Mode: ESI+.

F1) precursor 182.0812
{"peak_list": [[122.056, 3], [136.074, 32, "C8H10NO+ (CH2O2 lost)"], [164.070, 100, "C9H10NO2+ (H2O lost)"], [165.074, 8], [182.080, 11, "C9H12NO3+ precursor"]]}
Call: Likely formula C9H11NO3 ([M+H]+, ion C9H12NO3+). A better scan would help confirm this. Eluted at 2.6 min.

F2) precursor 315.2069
{"peak_list": [[107.051, 7], [116.067, 3], [121.076, 3, "C7H9N2+"], [129.072, 4], [170.110, 3], [177.067, 3], [185.106, 35, "C12H13N2+"], [199.121, 10, "C13H15N2+"], [227.055, 5], [227.116, 3], [245.132, 11], [246.130, 4], [255.185, 12, "C17H23N2+ (C2H4O2 lost)"], [263.081, 8], [281.112, 9], [313.162, 3], [313.203, 3], [315.207, 100]]}
Call: Likely formula C19H26N2O2 ([M+H]+, ion C19H27N2O2+). Eluted at 2.7 min.

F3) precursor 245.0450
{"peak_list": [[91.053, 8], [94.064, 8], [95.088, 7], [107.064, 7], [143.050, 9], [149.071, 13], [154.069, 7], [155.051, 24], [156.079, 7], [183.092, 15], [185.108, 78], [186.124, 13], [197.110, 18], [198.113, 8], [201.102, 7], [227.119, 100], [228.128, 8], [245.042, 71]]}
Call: Tentative composition C13H9O5+. A better scan would help confirm this. Eluted at 2.7 min.

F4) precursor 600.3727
{"peak_list": [[86.096, 37, "C5H12N+"], [143.117, 100, "C7H15N2O+"], [157.096, 9, "C7H13N2O2+"], [171.115, 65, "C13H15+"], [211.185, 12], [228.138, 10, "C15H18NO+"], [242.151, 30], [271.179, 8, "C17H23N2O+"], [299.173, 9], [313.224, 10, "C15H29N4O3+"], [341.217, 39], [398.240, 26, "C18H32N5O5+"], [412.253, 12], [430.264, 9, "C19H36N5O6+"], [483.329, 25, "C23H43N6O5+"], [484.337, 9], [511.326, 54], [600.373, 34, "C27H50N7O8+ precursor"]]}
Call: Likely formula C27H49N7O8 ([M+H]+, ion C27H50N7O8+). Eluted at 2.6 min.

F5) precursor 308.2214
{"peak_list": [[122.057, 11], [123.069, 5], [135.091, 5], [136.076, 18, "C8H10NO+"], [137.083, 4], [150.090, 7], [162.094, 4], [178.122, 6, "C11H16NO+"], [179.129, 17, "C11H17NO+•"], [192.138, 13, "C12H18NO+"], [235.087, 6], [262.216, 10, "C17H28NO+ (CH2O2 lost)"], [263.078, 9], [290.212, 58, "C18H28NO2+ (H2O lost)"], [291.213, 18], [292.222, 4], [306.167, 4], [308.222, 100, "C18H30NO3+ precursor"]]}
Call: Likely formula C18H29NO3 ([M+H]+, ion C18H30NO3+). A better scan would help confirm this. Eluted at 2.9 min.
Possible structures for C18H29NO3 [M+H]+ (probability): 1-hydroxy-12-(5-hydroxy-6-methylpyridin-2-yl)dodecan-6-one, Cc1nc(CCCCCCC(=O)CCCCCO)ccc1O: 0.12; none of these: 0.88

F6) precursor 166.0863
{"peak_list": [[84.957, 4], [102.968, 4], [107.049, 7, "C7H7O+ (C2H5NO lost)"], [120.081, 100, "C8H10N+ (CH2O2 lost)"], [121.082, 13], [131.049, 9, "C9H7O+ (H2O + NH3 lost)"], [137.082, 5], [149.065, 9]]}
Call: Tentatively Phenylalanine, NC(Cc1ccccc1)C(=O)O or a related isomer (C9H11NO2, [M+H]+). Eluted at 2.8 min.
Possible structures for C9H11NO2 [M+H]+ (probability): Phenylalanine, NC(Cc1ccccc1)C(=O)O: 0.46; none of these: 0.54

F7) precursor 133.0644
{"peak_list": [[77.040, 7], [91.056, 21], [92.054, 11], [105.069, 83, "C8H9+ (CO lost)"], [113.967, 5], [133.065, 100, "C9H9O+ precursor"]]}
Call: Composition C9H9O+; not identified further. A better scan would help confirm this. Eluted at 2.9 min.

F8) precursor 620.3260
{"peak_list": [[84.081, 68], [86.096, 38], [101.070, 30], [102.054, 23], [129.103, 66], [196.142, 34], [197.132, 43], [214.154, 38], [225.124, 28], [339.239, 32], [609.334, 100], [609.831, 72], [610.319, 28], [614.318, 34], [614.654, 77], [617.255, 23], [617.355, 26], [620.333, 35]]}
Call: Low-mass fragments fit 102.054 C4H8NO2+, 101.070 C4H9N2O+, 86.096 C5H12N+, 84.081 C5H10N+. Eluted at 2.6 min.

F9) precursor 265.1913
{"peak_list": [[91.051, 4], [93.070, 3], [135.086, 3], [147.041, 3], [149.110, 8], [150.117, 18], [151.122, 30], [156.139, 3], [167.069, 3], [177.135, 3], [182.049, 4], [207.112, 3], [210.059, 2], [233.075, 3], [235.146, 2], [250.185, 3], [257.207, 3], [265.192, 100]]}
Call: Tentative composition C15H25N2O2+. Eluted at 2.6 min.

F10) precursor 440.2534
{"peak_list": [[108.080, 5, "C7H10N+"], [121.066, 9], [126.091, 4, "C7H12NO+"], [134.098, 2], [135.088, 3], [149.111, 3], [150.092, 5], [166.061, 3, "C7H8N3O2+"], [168.102, 13, "C9H14NO2+"], [177.102, 4, "C10H13N2O+"], [194.104, 12, "C10H14N2O2+•"], [195.112, 5, "C10H15N2O2+"], [207.112, 7, "C11H15N2O2+"], [255.152, 3], [315.169, 11, "C18H23N2O3+"], [437.208, 3], [438.235, 8], [440.253, 100, "C25H34N3O4+ precursor"]]}
Call: Likely formula C25H33N3O4 ([M+H]+, ion C25H34N3O4+). A better scan would help confirm this. Eluted at 2.7 min.
Possible structures for C25H33N3O4 [M+H]+ (probability): NCCCCN(CCCNC(=O)CCc1ccc(O)cc1)C(=O)C=Cc1ccc(O)cc1 (in silico): 0.09; O=C(C=Cc1ccc(O)cc1)NCCCCNCCCNC(=O)CCc1ccc(O)cc1 (in silico): 0.06; none of these: 0.85

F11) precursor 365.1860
{"peak_list": [[107.082, 12, "C3H11N2O2+"], [120.080, 11, "C8H10N+"], [121.045, 13], [121.065, 100, "C8H9O+"], [137.046, 11, "C7H7NO2+•"], [140.006, 12], [165.050, 12], [185.107, 13, "C12H13N2+"], [190.030, 13], [197.109, 13], [230.127, 10], [236.038, 13], [237.038, 15], [245.096, 10, "C18H13O+"], [245.130, 18, "C19H17+"], [246.135, 14, "C14H18N2O2+•"], [259.079, 12], [365.186, 84, "C22H25N2O3+ precursor"]]}
Call: Tentative composition C22H25N2O3+. Eluted at 2.5 min.

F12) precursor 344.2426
{"peak_list": [[122.037, 2], [133.063, 5, "C9H9O+"], [137.059, 32, "C8H9O2+"], [138.062, 2], [163.040, 3], [163.075, 23, "C10H11O2+"], [164.078, 2], [177.091, 2, "C11H13O2+"], [263.109, 2], [290.209, 3], [295.131, 6], [308.221, 8, "C18H30NO3+ (2 H2O lost)"], [309.223, 2], [314.093, 3], [326.235, 3], [327.156, 5], [328.164, 2], [344.243, 100, "C18H34NO5+ precursor"]]}
Call: Tentative composition C18H34NO5+. Eluted at 2.7 min.

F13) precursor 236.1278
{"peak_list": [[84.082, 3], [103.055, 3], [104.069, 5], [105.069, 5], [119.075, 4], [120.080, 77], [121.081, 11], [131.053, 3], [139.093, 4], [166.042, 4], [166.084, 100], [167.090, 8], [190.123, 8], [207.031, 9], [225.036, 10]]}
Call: Composition C13H18NO3+; not identified further. A better scan would help confirm this. Much of the strong signal is not assigned to this ion. Eluted at 2.9 min.

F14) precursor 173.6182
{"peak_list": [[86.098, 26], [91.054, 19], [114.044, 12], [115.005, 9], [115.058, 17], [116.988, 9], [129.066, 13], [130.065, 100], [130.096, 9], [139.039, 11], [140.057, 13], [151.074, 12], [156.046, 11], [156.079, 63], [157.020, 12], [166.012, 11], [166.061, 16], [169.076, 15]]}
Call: Unassigned. Eluted at 2.7 min.

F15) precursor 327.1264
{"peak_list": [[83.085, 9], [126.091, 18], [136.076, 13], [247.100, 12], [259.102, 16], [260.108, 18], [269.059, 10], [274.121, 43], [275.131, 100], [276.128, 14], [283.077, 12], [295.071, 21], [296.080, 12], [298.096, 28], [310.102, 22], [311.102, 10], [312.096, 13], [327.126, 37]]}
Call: Likely formula C19H19ClN2O ([M+H]+, ion C19H20ClN2O+). Eluted at 2.6 min.

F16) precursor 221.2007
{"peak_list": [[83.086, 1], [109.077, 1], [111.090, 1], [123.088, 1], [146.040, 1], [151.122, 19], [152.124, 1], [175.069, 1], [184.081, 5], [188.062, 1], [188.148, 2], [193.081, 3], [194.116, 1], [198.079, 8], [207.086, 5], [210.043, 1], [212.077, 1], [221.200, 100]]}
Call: Likely formula C14H24N2 ([M+H]+, ion C14H25N2+). Eluted at 2.8 min.

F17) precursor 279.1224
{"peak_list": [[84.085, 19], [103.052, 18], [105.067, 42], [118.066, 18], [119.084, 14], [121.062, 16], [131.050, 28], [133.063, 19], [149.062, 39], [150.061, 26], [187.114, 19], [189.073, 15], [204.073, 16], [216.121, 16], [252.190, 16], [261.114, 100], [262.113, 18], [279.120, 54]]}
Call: Likely formula C15H18O5 ([M+H]+, ion C15H19O5+). Much of the strong signal is not assigned to this ion. Eluted at 2.9 min.

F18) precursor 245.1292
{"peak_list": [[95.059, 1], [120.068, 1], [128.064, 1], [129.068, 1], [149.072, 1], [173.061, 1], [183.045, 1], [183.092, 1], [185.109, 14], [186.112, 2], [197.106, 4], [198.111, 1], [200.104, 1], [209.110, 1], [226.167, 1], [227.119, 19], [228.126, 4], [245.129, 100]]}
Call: Losses from the precursor: H2O to 227.119. Candidate ion formulas, none certain: C12H22O3P+, score 0.15. Eluted at 2.7 min.

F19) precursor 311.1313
{"peak_list": [[216.079, 9], [231.104, 12, "C17H13N+•"], [241.089, 13], [242.097, 17], [243.104, 33], [244.111, 17], [252.058, 11, "C16H11ClN+ (C3H9N lost)"], [256.111, 10], [258.127, 47], [259.135, 100, "C19H17N+•"], [260.136, 13], [266.073, 15, "C17H13ClN+ (C2H7N lost)"], [267.079, 17, "C17H14ClN+•"], [279.081, 17, "C18H14ClN+•"], [282.102, 19, "C18H17ClN+ (CH3N lost)"], [294.105, 30, "C19H17ClN+ (NH3 lost)"], [296.101, 11], [311.132, 54, "C19H20ClN2+ precursor"]]}
Call: Likely Desloratadine, Clc1ccc2c(c1)CCc1cccnc1C2=C1CCNCC1 (C19H19ClN2, [M+H]+). Likely class: Benzazepines. Eluted at 2.6 min.
Possible structures for C19H19ClN2 [M+H]+ (probability): Desloratadine, Clc1ccc2c(c1)CCc1cccnc1C2=C1CCNCC1: 0.79; Clc1ccc2c(c1)CCc1ccncc1C2=C1CCNCC1: 0.04; none of these: 0.17

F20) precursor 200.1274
{"peak_list": [[84.080, 6, "C5H10N+"], [88.076, 2, "C4H10NO+"], [89.060, 3, "C4H9O2+"], [112.112, 2, "C7H14N+ (C3H4O3 lost)"], [154.122, 47, "C9H16NO+ (CH2O2 lost)"], [155.125, 4], [156.099, 2], [200.128, 100, "C10H18NO3+ precursor"]]}
Call: Likely formula C10H17NO3 ([M+H]+, ion C10H18NO3+). Eluted at 2.7 min.

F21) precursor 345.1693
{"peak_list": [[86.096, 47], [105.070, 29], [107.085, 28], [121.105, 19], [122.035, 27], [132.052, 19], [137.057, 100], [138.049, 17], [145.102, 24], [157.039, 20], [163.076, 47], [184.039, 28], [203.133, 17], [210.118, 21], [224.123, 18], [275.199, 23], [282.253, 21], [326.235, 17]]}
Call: Low-mass fragments fit 145.102 C11H13+, 107.085 C8H11+, 105.070 C8H9+, 86.096 C5H12N+. Eluted at 2.8 min.

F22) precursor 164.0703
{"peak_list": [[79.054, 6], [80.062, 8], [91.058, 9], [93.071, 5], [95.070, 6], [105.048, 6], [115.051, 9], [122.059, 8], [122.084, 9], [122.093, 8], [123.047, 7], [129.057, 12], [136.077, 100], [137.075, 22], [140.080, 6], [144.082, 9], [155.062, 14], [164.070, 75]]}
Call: Likely formula C9H9NO2 ([M+H]+, ion C9H10NO2+). Eluted at 2.6 min.

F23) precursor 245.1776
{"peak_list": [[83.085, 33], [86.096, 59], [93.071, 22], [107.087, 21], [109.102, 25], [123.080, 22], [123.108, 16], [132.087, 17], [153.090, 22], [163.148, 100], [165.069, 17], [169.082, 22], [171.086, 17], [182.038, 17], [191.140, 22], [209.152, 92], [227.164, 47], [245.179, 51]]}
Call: Low-mass fragments fit 109.102 C8H13+, 86.096 C5H12N+, 83.085 C6H11+. Eluted at 2.6 min.

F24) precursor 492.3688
{"peak_list": [[86.096, 4, "C5H12N+"], [100.077, 3], [128.070, 20, "C6H10NO2+"], [137.056, 4], [168.104, 3], [184.072, 12, "C9H12O4+•"], [255.210, 3], [299.232, 4], [377.138, 3], [456.347, 3], [474.359, 100, "C29H48NO4+ (H2O lost)"], [475.359, 22], [492.366, 8, "C29H50NO5+ precursor"]]}
Call: Likely formula C29H49NO5 ([M+H]+, ion C29H50NO5+). Likely class: Steroids and steroid derivatives. Eluted at 2.8 min.

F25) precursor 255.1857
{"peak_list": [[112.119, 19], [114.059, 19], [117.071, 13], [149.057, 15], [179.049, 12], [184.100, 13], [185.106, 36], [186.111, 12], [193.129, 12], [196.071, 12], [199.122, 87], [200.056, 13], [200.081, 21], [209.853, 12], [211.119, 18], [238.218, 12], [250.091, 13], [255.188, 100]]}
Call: Losses from the precursor: C4H8 to 199.122. Candidate ion formulas, none certain: C17H23N2+, score 0.25. Eluted at 2.9 min.

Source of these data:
Organism: Homo sapiens
Acquired on: maXis
Sample: method: reverse phase C18, ESI positive, maXis II; material: feces; extract: methanol-water (1:1); clinical group: healthy
Dataset: twin study
